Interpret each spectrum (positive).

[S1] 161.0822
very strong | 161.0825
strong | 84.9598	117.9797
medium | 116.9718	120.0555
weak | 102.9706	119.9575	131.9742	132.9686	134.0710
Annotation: The ion is C8H9N4+. A better scan would help confirm this. Retention 358 s.

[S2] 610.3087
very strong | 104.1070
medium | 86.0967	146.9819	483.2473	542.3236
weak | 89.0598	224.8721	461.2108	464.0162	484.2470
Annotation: Small ions: 104.1070 C5H14NO+, 89.0598 C4H9O2+, 86.0967 C5H12N+. Often a marker: 104.1070 (choline); isomers are possible. Retention 362 s.

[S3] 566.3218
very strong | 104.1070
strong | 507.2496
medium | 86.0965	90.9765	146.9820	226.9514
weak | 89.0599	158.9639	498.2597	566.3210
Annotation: A weak lead: LPC 20:4, C28H50NO7P, [M+Na]+. Confidence 0.53. Retention 362 s.
Peaks:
  86.0965 = C5H12N+
  104.1070 = C5H14NO+
  146.9820 = C2H5NaO4P+
  507.2496 = C25H41NaO7P+ (loss of C3H9N)
  566.3210 = C28H50NNaO7P+ (precursor)

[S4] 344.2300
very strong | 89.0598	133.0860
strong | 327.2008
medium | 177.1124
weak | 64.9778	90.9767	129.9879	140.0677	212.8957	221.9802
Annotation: Small ions: 133.0860 C6H13O3+, 89.0598 C4H9O2+. Often a marker: 133.0860 (polyethylene glycol unit), 89.0598 (polyethylene glycol unit); isomers are possible. Retention 363 s.

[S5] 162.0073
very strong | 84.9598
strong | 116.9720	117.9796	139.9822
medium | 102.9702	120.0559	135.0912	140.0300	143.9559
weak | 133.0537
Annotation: Reads as inorganic or metal-containing ion. Confidence 0.80. Retention 364 s.

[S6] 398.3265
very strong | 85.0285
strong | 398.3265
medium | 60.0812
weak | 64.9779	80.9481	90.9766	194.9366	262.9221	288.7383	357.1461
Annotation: Probably CAR 16:1, C23H44NO4, as [M]+. Confidence 0.83. Retention 365 s.
Peaks:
  60.0812 = C3H10N+
  85.0285 = C4H5O2+
  398.3265 = C23H44NO4+ (precursor)

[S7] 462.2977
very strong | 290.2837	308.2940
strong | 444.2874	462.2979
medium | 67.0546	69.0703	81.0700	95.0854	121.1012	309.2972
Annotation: Probably LPE O-18:3, C23H44NO6P, as [M+H]+. Confidence 0.85. Retention 367 s.
Peaks:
  67.0546 = C5H7+
  69.0703 = C5H9+
  81.0700 = C6H9+
  95.0854 = C7H11+
  121.1012 = C9H13+
  290.2837 = C20H36N+
  308.2940 = C20H38NO+
  444.2874 = C23H43NO5P+ (loss of H2O)
  462.2979 = C23H45NO6P+ (precursor)

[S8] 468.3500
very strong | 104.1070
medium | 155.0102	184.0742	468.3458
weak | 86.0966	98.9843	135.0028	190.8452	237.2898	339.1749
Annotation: Small ions: 104.1070 C5H14NO+, 86.0966 C5H12N+. Often a marker: 104.1070 (choline); isomers are possible. Retention 367 s.

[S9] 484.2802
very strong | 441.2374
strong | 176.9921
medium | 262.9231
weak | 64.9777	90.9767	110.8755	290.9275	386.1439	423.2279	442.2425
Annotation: Probably LPE O-18:3, C23H44NO6P, as [M+Na]+. Another ion of the same compound would help confirm this. Confidence 0.79. Retention 367 s.
Peaks:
  176.9921 = C3H7NaO5P+
  423.2279 = C21H37NaO5P+ (loss of C2H7NO)
  441.2374 = C21H39NaO6P+ (loss of C2H5N)

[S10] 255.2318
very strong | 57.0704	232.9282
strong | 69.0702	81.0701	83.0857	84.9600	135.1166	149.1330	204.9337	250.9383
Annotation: The ion is C16H31O2+. Class: Fatty Acyls. Confidence 1.00. Retention 368 s.
Peaks:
  57.0704 = C4H9+
  69.0702 = C5H9+
  81.0701 = C6H9+
  83.0857 = C6H11+
  135.1166 = C10H15+

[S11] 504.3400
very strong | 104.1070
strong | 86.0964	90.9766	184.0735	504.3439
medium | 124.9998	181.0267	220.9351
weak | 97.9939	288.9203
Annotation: Small ions: 104.1070 C5H14NO+, 86.0964 C5H12N+. Often a marker: 104.1070 (choline); isomers are possible. Retention 373 s.

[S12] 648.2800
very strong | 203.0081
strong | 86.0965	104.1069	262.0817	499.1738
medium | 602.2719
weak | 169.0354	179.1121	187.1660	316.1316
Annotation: Small ions: 104.1069 C5H14NO+, 86.0965 C5H12N+. Often a marker: 104.1069 (choline), 86.0965 (leucine or isoleucine immonium); isomers are possible. Retention 375 s.

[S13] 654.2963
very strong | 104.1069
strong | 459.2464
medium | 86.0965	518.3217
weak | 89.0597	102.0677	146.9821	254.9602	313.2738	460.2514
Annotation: Small ions: 104.1069 C5H14NO+, 89.0597 C4H9O2+, 86.0965 C5H12N+. Often a marker: 104.1069 (choline), 86.0965 (leucine or isoleucine immonium); isomers are possible. Retention 376 s.

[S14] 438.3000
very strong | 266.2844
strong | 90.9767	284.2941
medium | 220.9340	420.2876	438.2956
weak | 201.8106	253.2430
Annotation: Probably LPE O-16:1, C21H44NO6P, as [M+H]+. Confidence 0.88. Retention 377 s.
Peaks:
  266.2844 = C18H36N+
  284.2941 = C18H38NO+
  420.2876 = C21H43NO5P+ (loss of H2O)
  438.2956 = C21H45NO6P+ (precursor)

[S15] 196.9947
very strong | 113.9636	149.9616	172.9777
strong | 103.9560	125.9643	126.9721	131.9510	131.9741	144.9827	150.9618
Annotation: Reads as inorganic or metal-containing ion. Confidence 0.80. Retention 377 s.

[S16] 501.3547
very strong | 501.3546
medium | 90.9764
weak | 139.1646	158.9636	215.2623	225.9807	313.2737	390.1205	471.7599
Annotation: The ion is C29H50NaO5+. Another ion of the same compound would help confirm this. Retention 382 s.

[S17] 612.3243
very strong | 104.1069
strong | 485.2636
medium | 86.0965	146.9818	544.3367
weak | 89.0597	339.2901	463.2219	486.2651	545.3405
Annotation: Small ions: 104.1069 C5H14NO+, 86.0965 C5H12N+. Often a marker: 104.1069 (choline); isomers are possible. Retention 384 s.

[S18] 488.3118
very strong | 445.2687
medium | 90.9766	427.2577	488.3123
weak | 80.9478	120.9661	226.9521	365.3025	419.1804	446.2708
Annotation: C23H48NNaO6P+; most likely C23H48NO6P as [M+Na]+. No structure assigned. Class: Glycerophospholipids. Confidence 0.85. Retention 387 s.
Peaks:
  365.3025 = C21H42NaO3+
  427.2577 = C21H41NaO5P+ (loss of C2H7NO)
  445.2687 = C21H43NaO6P+ (loss of C2H5N)
  488.3123 = C23H48NNaO6P+ (precursor)

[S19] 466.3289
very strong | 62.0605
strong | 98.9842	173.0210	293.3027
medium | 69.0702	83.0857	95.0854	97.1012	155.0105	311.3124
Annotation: C23H49NO6P+; most likely C23H48NO6P as [M+H]+. No structure assigned. Class: Glycerophospholipids. Confidence 0.96. Retention 387 s.
Peaks:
  62.0605 = C2H8NO+
  69.0702 = C5H9+
  83.0857 = C6H11+
  95.0854 = C7H11+
  97.1012 = C7H13+
  98.9842 = H4O4P+
  155.0105 = C3H8O5P+
  173.0210 = C3H10O6P+

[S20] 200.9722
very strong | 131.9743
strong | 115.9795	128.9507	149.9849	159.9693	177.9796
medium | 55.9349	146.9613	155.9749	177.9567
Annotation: Reads as iron adduct ion (FeC5H7NO4+). Confidence 0.97. Retention 391 s.

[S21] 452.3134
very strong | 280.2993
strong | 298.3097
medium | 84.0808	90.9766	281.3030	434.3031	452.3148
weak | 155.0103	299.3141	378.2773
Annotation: A weak lead: LPE O-17:1, C22H46NO6P, [M+H]+. Confidence 0.63. Retention 392 s.
Peaks:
  84.0808 = C5H10N+
  155.0103 = C3H8O5P+
  280.2993 = C19H38N+
  298.3097 = C19H40NO+
  378.2773 = C19H41NO4P+ (loss of C3H6O2)
  434.3031 = C22H45NO5P+ (loss of H2O)
  452.3148 = C22H47NO6P+ (precursor)

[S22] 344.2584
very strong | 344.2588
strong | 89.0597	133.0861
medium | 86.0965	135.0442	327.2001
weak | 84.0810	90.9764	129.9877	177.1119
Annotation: The ion is C22H34NO2+. A better scan would help confirm this. Confidence 0.94. Retention 394 s.
Peaks:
  84.0810 = C5H10N+
  86.0965 = C5H12N+
  135.0442 = C8H7O2+
  344.2588 = C22H34NO2+ (precursor)

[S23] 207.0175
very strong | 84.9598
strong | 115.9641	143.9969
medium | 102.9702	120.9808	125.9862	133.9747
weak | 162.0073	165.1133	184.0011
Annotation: Reads as inorganic or metal-containing ion. Confidence 0.80. Retention 395 s.

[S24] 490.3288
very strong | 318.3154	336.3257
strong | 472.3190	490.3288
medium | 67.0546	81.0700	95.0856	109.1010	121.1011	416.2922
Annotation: A weak lead: LPE O-20:3, C25H48NO6P, [M+H]+. Confidence 0.86. Retention 399 s.
Peaks:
  67.0546 = C5H7+
  81.0700 = C6H9+
  95.0856 = C7H11+
  109.1010 = C8H13+
  121.1011 = C9H13+
  318.3154 = C22H40N+
  336.3257 = C22H42NO+
  416.2922 = C22H43NO4P+ (loss of C3H6O2)
  472.3190 = C25H47NO5P+ (loss of H2O)
  490.3288 = C25H49NO6P+ (precursor)

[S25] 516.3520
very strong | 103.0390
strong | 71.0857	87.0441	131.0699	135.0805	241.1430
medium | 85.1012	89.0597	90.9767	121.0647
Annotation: [M+NH4]+ of C27H46O8; a weak lead is CCCCCCCCCc1ccc(OCCOCCOCCOCCOCCOCC(=O)O)cc1 or something close to it. Confidence 0.51. Retention 403 s.
Possible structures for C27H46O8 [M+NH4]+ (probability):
  CCCCCCCCCc1ccc(OCCOCCOCCOCCOCCOCC(=O)O)cc1, p=0.34
  CCCCCCC(C)(C)c1ccc(OCCOCCOCCOCCOCCOCC(=O)O)cc1 (in silico), p=0.03
  not listed, p=0.63
Peaks:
  71.0857 = C5H11+
  85.1012 = C6H13+
  87.0441 = C4H7O2+
  103.0390 = C4H7O3+
  121.0647 = C8H9O+
  131.0699 = C6H11O3+
  135.0805 = C9H11O+
  241.1430 = C13H21O4+

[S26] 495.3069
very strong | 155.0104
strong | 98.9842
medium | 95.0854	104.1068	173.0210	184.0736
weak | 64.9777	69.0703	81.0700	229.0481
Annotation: C24H48O8P+; most likely C24H47O8P as [M+H]+. No structure assigned. Class: Glycerophospholipids. Confidence 0.96. Retention 404 s.
Peaks:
  81.0700 = C6H9+
  95.0854 = C7H11+
  98.9842 = H4O4P+
  155.0104 = C3H8O5P+
  173.0210 = C3H10O6P+
  184.0736 = C9H12O4+•
  229.0481 = C6H14O7P+

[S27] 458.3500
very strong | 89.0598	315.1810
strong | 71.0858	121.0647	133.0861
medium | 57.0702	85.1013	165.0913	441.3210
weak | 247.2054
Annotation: Small ions: 165.0913 C10H13O2+, 133.0861 C6H13O3+, 121.0647 C8H9O+, 89.0598 C4H9O2+, 85.1013 C6H13+, 71.0858 C5H11+, 57.0702 C4H9+. Often a marker: 133.0861 (polyethylene glycol unit), 89.0598 (polyethylene glycol unit); isomers are possible. Retention 405 s.

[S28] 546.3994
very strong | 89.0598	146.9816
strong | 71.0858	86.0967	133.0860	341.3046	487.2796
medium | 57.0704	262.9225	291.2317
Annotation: Ion formula probably C29H56NO8+. A better scan would help confirm this. Confidence 0.88. Retention 407 s.
Peaks:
  57.0704 = C4H9+
  71.0858 = C5H11+
  291.2317 = C19H31O2+
  341.3046 = C21H41O3+

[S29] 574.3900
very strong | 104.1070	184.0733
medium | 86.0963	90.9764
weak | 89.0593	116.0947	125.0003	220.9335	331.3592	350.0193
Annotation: Small ions: 104.1070 C5H14NO+, 89.0593 C4H9O2+, 86.0963 C5H12N+. Often a marker: 104.1070 (choline); isomers are possible. Retention 409 s.

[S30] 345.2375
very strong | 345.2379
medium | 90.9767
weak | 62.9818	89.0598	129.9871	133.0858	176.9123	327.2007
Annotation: Small ions: 133.0858 C6H13O3+, 89.0598 C4H9O2+. Often a marker: 133.0858 (polyethylene glycol unit), 89.0598 (polyethylene glycol unit); isomers are possible. Retention 409 s.

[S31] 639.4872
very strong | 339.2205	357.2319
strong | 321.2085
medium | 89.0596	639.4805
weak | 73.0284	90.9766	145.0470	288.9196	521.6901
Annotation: Ranked ion formulas (unconfirmed): C43H63N2O2+ 0.21. Small ions: 89.0596 C4H9O2+, 73.0284 C3H5O2+. Often a marker: 89.0596 (polyethylene glycol unit); isomers are possible. Retention 412 s.

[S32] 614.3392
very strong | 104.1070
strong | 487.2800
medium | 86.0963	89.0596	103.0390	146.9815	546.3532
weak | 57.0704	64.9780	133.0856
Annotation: Small ions: 104.1070 C5H14NO+, 103.0390 C4H7O3+, 89.0596 C4H9O2+, 86.0963 C5H12N+, 57.0704 C4H9+. Often a marker: 104.1070 (choline), 89.0596 (polyethylene glycol unit); isomers are possible. Retention 415 s.

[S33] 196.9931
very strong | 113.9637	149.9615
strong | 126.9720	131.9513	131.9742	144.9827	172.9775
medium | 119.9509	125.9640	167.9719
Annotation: Reads as inorganic or metal-containing ion. Confidence 0.80. Retention 416 s.

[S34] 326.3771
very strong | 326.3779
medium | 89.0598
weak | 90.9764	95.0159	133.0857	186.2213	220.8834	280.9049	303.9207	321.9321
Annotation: Small ions: 89.0598 C4H9O2+. Often a marker: 89.0598 (polyethylene glycol unit); isomers are possible. Retention 416 s.

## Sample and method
Organism: Homo sapiens
MS platform: Q Exactive
Preparation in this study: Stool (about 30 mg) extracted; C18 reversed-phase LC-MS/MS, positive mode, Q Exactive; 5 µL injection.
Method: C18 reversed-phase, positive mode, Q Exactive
Material: feces
Clinical group: inflammatory bowel disease
Dataset: SEED - Hyperbaric
Tags: stool
